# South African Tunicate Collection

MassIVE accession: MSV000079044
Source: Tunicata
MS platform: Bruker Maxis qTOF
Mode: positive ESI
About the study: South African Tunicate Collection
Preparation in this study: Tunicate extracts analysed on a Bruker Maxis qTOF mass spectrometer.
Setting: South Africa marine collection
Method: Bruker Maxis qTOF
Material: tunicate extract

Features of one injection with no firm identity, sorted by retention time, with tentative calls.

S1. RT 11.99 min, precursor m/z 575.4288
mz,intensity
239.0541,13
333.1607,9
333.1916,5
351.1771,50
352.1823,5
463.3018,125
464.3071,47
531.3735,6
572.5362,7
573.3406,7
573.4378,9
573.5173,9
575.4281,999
Likely formula C33H60O6 ([M+Na]+, ion C33H60NaO6+). This scan alone may not settle the call. Estimated probability 0.72.
Assigned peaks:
m/z 575.4281 C33H60NaO6+ precursor
m/z 463.3018 C25H44NaO6+
m/z 351.1771 C17H28NaO6+
Ranked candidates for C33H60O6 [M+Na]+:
tris(2-ethylhexyl) cyclohexane-1,2,4-tricarboxylate, CCCCC(CC)COC(=O)C1CCC(C(=O)OCC(CC)CCCC)C(C(=O)OCC(CC)CCCC)C1 (22%)
tris(2-ethylhexyl) cyclohexane-1,3,5-tricarboxylate, CCCCC(CC)COC(=O)C1CC(C(=O)OCC(CC)CCCC)CC(C(=O)OCC(CC)CCCC)C1 (7%)
tris(2-ethylhexyl) cyclohexane-1,2,3-tricarboxylate, CCCCC(CC)COC(=O)C1CCCC(C(=O)OCC(CC)CCCC)C1C(=O)OCC(CC)CCCC (3%)
none of these (68%)

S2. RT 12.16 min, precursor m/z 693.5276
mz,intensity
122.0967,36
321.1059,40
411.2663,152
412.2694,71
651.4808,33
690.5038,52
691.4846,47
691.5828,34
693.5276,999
Mass differences fit C3H6 to 651.4808. Low-mass fragments fit 122.0967 C8H12N+. No confident formula. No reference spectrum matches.

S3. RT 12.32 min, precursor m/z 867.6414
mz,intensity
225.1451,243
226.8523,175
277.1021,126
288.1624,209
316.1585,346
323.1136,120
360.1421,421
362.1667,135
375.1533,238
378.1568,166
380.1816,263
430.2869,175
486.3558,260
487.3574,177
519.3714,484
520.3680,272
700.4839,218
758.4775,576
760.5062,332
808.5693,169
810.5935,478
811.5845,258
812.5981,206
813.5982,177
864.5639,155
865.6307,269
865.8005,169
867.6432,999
Mass differences fit C4H8 to 811.5845, C3H9N to 808.5693. No confident formula. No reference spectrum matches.

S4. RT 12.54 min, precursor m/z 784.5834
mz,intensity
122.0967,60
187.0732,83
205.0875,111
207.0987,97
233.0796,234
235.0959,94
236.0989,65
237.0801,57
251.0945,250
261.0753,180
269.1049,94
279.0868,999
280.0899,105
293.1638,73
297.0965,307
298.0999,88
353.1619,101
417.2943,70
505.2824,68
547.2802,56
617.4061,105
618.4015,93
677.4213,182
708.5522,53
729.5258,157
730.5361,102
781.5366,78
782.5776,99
Tentative composition C44H83NO8P+. This scan alone may not settle the call.

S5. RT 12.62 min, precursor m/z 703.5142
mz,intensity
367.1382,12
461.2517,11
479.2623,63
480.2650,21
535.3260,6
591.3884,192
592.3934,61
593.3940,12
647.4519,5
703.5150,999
Formula candidates: C42H71O8+ 0.51. Top candidate: [M+H]+ of C42H70O8. Assuming C42H71O8+: peaks explained: 591.3884 C34H55O8+, 479.2623 C26H39O8+, 461.2517 C26H37O7+, 367.1382 C18H23O8+. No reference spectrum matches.

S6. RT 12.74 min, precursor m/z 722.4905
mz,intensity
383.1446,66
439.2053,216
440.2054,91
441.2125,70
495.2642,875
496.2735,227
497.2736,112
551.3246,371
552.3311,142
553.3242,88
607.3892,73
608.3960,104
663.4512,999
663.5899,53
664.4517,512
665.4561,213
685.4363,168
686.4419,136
Tentative composition C44H69NO5P+. Estimated probability 0.58.
Assigned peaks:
m/z 664.4517 C41H63NO4P+
m/z 663.4512 C42H64O4P+
m/z 607.3892 C38H56O4P+
m/z 495.2642 C30H40O4P+
m/z 439.2053 C26H32O4P+

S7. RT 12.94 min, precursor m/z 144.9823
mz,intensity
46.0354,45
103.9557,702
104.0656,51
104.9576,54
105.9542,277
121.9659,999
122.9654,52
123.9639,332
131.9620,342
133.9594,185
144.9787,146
Likely inorganic or metal-containing ion. Estimated probability 0.80.

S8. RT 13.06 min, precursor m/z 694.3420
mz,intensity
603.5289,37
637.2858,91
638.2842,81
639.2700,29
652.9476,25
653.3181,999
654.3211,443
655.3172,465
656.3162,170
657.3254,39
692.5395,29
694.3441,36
Formula candidates: C35H52NO13+ 0.15. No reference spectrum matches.

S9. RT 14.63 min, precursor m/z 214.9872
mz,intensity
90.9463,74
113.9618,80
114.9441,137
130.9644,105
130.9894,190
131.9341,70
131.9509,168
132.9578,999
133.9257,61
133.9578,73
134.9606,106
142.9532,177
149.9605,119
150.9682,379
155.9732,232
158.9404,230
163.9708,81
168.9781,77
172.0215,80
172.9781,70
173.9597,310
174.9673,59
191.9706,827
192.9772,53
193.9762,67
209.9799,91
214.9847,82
Likely inorganic or metal-containing ion. Estimated probability 0.80.
